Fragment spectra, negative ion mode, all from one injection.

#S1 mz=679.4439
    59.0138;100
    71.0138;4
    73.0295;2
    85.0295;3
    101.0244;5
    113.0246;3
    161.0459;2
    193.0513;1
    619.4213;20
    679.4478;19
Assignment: Best ion formula, uncertain: C38H63O10-. (p = 0.66). CE 27.5.
Peak assignments: 679.4478 = precursor; 619.4213 = C36H59O8-; 101.0244 = C4H5O3-; 71.0138 = C3H3O2-; 59.0138 = C2H3O2-

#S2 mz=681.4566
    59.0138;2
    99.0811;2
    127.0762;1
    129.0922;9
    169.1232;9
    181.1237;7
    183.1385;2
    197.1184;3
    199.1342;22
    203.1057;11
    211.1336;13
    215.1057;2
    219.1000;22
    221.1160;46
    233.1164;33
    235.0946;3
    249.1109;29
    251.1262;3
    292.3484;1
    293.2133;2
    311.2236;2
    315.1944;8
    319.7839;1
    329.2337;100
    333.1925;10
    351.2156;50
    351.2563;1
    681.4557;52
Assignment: Small ions: 129.0922 C7H13O2-. CE 27.5.

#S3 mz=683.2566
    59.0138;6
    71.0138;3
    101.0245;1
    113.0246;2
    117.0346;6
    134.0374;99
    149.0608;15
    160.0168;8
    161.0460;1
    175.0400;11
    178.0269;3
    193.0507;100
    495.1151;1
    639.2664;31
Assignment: Likely formula C32H44O16 ([M-H]-, ion C32H43O16-). (p = 0.88). CE 27.5.
Peak assignments: 639.2664 = C31H43O14-; 193.0507 = C10H9O4-; 175.0400 = C10H7O3-; 149.0608 = C9H9O2-; 134.0374 = C8H6O2-•; 117.0346 = C8H5O-; 59.0138 = C2H3O2-

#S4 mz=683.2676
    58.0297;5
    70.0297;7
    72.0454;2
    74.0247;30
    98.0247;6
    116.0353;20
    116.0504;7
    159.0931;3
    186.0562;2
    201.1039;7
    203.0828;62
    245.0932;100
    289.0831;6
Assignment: Candidate ion formulas, none certain: C31H43N2O15-, score 0.34. Small ions: 116.0504 C8H6N-, 116.0353 C4H6NO3-, 98.0247 C4H4NO2-, 74.0247 C2H4NO2-, 70.0297 C3H4NO-. Often a marker: 74.0247 (glycinate); isomers are possible. CE 27.5.

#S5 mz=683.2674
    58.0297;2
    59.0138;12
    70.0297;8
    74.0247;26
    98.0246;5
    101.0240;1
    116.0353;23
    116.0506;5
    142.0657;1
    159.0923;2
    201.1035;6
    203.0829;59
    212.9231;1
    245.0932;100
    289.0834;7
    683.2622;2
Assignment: Candidate ion formulas, none certain: C31H43N2O15-, score 0.59. If right, neutral C31H44N2O15, [M-H]-. If C31H43N2O15-: assigned ions: 289.0834 C14H13N2O5-, 245.0932 C13H13N2O3-, 203.0829 C11H11N2O2-, 201.1035 C12H13N2O-, 116.0506 C8H6N-, 116.0353 C4H6NO3-, 98.0246 C4H4NO2-, 74.0247 C2H4NO2-, 70.0297 C3H4NO-, 59.0138 C2H3O2-. CE 27.5.

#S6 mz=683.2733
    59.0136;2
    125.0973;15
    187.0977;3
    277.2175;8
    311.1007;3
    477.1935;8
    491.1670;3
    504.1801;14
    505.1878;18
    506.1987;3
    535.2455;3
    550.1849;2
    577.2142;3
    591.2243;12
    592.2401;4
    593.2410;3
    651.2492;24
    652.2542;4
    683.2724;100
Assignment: Losses from the precursor: CH4O to 651.2492. Small ions: 125.0973 C8H13O-, 59.0136 C2H3O2-. CE 27.5.

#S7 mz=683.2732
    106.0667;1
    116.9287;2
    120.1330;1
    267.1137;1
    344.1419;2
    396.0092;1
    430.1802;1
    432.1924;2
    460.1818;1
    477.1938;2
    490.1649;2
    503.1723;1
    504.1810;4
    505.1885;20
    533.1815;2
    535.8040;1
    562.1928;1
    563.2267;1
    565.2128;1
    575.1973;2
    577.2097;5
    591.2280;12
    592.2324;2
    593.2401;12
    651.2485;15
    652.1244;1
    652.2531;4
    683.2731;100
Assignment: Losses from the precursor: CH4O to 651.2485. Small ions: 106.0667 C7H8N-. CE 27.5.

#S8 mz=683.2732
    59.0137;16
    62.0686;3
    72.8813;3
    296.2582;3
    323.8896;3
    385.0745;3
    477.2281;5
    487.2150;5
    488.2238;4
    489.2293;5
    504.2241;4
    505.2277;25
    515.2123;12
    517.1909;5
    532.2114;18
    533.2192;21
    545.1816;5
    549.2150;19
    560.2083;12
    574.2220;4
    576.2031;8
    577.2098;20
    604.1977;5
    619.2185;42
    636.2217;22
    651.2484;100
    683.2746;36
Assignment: Losses from the precursor: CH4O to 651.2484. Small ions: 59.0137 C2H3O2-. CE 27.5.

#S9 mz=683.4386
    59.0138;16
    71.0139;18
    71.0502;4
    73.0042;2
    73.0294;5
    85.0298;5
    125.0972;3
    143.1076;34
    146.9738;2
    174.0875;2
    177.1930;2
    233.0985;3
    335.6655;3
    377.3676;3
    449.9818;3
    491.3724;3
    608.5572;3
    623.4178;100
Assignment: Candidate ion formulas, none certain: C38H59N4O7-, score 0.12. Losses from the precursor: C2H4O2 to 623.4178. Small ions: 143.1076 C8H15O2-, 85.0298 C4H5O2-, 71.0139 C3H3O2-, 59.0138 C2H3O2-. CE 27.5.

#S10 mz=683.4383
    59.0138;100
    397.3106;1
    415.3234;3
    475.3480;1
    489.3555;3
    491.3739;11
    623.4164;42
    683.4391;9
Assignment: Best ion formula, uncertain: C37H63O11-. (p = 0.52). CE 27.5.
Peak assignments: 683.4391 = precursor; 623.4164 = C35H59O9-; 491.3739 = C30H51O5-; 59.0138 = C2H3O2-

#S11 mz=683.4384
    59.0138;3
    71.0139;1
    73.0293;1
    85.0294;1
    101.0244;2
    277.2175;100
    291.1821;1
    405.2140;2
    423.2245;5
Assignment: Candidate ion formulas, none certain: C37H63O11-, score 0.80; C38H59N4O7-, score 0.14. If C37H63O11-: peaks explained: 423.2245 C19H35O10-, 277.2175 C18H29O2-. CE 27.5.

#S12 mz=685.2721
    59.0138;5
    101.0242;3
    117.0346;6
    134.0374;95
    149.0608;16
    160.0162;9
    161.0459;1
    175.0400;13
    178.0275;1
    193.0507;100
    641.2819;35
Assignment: Best ion formula, uncertain: C32H45O16-. (p = 0.61). CE 27.5.
Peak assignments: 641.2819 = C31H45O14-; 193.0507 = C10H9O4-; 175.0400 = C10H7O3-; 149.0608 = C9H9O2-; 134.0374 = C8H6O2-•; 117.0346 = C8H5O-; 59.0138 = C2H3O2-

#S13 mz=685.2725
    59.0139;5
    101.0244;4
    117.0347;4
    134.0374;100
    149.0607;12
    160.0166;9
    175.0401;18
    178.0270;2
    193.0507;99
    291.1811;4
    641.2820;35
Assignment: Best ion formula, uncertain: C32H45O16-. (p = 0.61). CE 27.5.
Peak assignments: 641.2820 = C31H45O14-; 193.0507 = C10H9O4-; 175.0401 = C10H7O3-; 149.0607 = C9H9O2-; 134.0374 = C8H6O2-•; 117.0347 = C8H5O-; 101.0244 = C4H5O3-; 59.0139 = C2H3O2-

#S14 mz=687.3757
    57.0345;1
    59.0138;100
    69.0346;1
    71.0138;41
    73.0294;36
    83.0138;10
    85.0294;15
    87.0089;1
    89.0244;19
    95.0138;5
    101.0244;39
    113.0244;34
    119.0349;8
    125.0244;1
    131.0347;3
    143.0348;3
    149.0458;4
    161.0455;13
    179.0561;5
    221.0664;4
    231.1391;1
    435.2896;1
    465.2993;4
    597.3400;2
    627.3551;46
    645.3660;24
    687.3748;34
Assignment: Best ion formula, uncertain: C38H55O11-. (p = 0.85). CE 27.5.
Peak assignments: 687.3748 = precursor; 645.3660 = C36H53O10-; 627.3551 = C36H51O9-; 179.0561 = C6H11O6-; 161.0455 = C6H9O5-; 119.0349 = C4H7O4-; 113.0244 = C5H5O3-; 101.0244 = C4H5O3-; 95.0138 = C5H3O2-; 89.0244 = C3H5O3-; 85.0294 = C4H5O2-; 83.0138 = C4H3O2-; 73.0294 = C3H5O2-; 71.0138 = C3H3O2-; 59.0138 = C2H3O2-

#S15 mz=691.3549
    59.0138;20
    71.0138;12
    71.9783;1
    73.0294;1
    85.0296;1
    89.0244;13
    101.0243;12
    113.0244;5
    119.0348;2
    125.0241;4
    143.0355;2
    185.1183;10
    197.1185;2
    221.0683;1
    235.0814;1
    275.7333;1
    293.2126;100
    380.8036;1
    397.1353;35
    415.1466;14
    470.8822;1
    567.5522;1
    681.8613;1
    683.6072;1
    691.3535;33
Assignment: Best ion formula, uncertain: C33H55O15-. (p = 0.80). CE 27.5.
Peak assignments: 691.3535 = precursor; 415.1466 = C15H27O13-; 397.1353 = C15H25O12-; 293.2126 = C18H29O3-; 185.1183 = C10H17O3-; 125.0241 = C6H5O3-; 113.0244 = C5H5O3-; 101.0243 = C4H5O3-; 89.0244 = C3H5O3-; 71.0138 = C3H3O2-; 59.0138 = C2H3O2-

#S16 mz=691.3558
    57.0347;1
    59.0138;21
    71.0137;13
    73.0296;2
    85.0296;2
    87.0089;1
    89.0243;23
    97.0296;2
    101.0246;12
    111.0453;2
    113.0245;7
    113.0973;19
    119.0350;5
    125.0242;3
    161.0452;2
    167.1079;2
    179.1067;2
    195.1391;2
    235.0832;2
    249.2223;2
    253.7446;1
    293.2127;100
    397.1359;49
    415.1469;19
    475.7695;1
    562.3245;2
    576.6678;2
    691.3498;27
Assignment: Best ion formula, uncertain: C33H55O15-. (p = 0.80). CE 27.5.
Peak assignments: 691.3498 = precursor; 415.1469 = C15H27O13-; 397.1359 = C15H25O12-; 293.2127 = C18H29O3-; 119.0350 = C4H7O4-; 113.0973 = C7H13O-; 113.0245 = C5H5O3-; 101.0246 = C4H5O3-; 89.0243 = C3H5O3-; 71.0137 = C3H3O2-; 59.0138 = C2H3O2-

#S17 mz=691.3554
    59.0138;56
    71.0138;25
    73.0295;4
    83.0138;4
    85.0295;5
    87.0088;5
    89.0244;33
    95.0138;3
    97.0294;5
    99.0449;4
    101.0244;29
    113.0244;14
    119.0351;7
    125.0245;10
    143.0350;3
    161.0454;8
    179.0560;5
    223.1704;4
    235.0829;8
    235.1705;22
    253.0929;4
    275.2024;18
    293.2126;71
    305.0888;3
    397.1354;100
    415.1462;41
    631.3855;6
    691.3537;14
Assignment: Best ion formula, uncertain: C33H55O15-. (p = 0.80). CE 27.5.
Peak assignments: 691.3537 = precursor; 415.1462 = C15H27O13-; 397.1354 = C15H25O12-; 293.2126 = C18H29O3-; 275.2024 = C18H27O2-; 235.1705 = C15H23O2-; 235.0829 = C9H15O7-; 223.1704 = C14H23O2-; 179.0560 = C6H11O6-; 161.0454 = C6H9O5-; 125.0245 = C6H5O3-; 119.0351 = C4H7O4-; 113.0244 = C5H5O3-; 101.0244 = C4H5O3-; 97.0294 = C5H5O2-; 89.0244 = C3H5O3-; 87.0088 = C3H3O3-; 85.0295 = C4H5O2-; 83.0138 = C4H3O2-; 73.0295 = C3H5O2-; 71.0138 = C3H3O2-; 59.0138 = C2H3O2-

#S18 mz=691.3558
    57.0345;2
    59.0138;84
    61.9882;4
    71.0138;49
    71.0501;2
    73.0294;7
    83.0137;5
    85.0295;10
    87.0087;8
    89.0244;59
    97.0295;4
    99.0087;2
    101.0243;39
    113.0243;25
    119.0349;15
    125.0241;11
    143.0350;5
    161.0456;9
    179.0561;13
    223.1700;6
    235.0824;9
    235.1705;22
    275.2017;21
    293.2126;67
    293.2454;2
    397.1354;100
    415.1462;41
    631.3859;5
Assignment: Best ion formula, uncertain: C33H55O15-. (p = 0.80). CE 27.5.
Peak assignments: 415.1462 = C15H27O13-; 397.1354 = C15H25O12-; 293.2126 = C18H29O3-; 275.2017 = C18H27O2-; 235.1705 = C15H23O2-; 235.0824 = C9H15O7-; 223.1700 = C14H23O2-; 179.0561 = C6H11O6-; 161.0456 = C6H9O5-; 143.0350 = C6H7O4-; 125.0241 = C6H5O3-; 119.0349 = C4H7O4-; 113.0243 = C5H5O3-; 101.0243 = C4H5O3-; 97.0295 = C5H5O2-; 89.0244 = C3H5O3-; 87.0087 = C3H3O3-; 85.0295 = C4H5O2-; 83.0137 = C4H3O2-; 73.0294 = C3H5O2-; 71.0138 = C3H3O2-; 59.0138 = C2H3O2-

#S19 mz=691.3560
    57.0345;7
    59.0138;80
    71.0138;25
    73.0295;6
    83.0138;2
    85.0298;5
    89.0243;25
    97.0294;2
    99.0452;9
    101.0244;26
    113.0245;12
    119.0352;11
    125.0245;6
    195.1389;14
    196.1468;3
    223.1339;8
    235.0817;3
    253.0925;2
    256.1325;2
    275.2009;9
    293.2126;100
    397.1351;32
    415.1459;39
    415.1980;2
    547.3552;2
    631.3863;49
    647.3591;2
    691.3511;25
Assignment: Best ion formula, uncertain: C33H55O15-. (p = 0.80). CE 27.5.
Peak assignments: 691.3511 = precursor; 415.1459 = C15H27O13-; 397.1351 = C15H25O12-; 293.2126 = C18H29O3-; 223.1339 = C13H19O3-; 195.1389 = C12H19O2-; 125.0245 = C6H5O3-; 119.0352 = C4H7O4-; 113.0245 = C5H5O3-; 101.0244 = C4H5O3-; 99.0452 = C5H7O2-; 89.0243 = C3H5O3-; 85.0298 = C4H5O2-; 73.0295 = C3H5O2-; 71.0138 = C3H3O2-; 59.0138 = C2H3O2-; 57.0345 = C3H5O-

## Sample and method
Source given for the study: Astragalus membranaceus
Acquired on: Q Exactive
Data set: Reference metabolome of Astragalus membranaceus, several tissues, redundant spectra removed
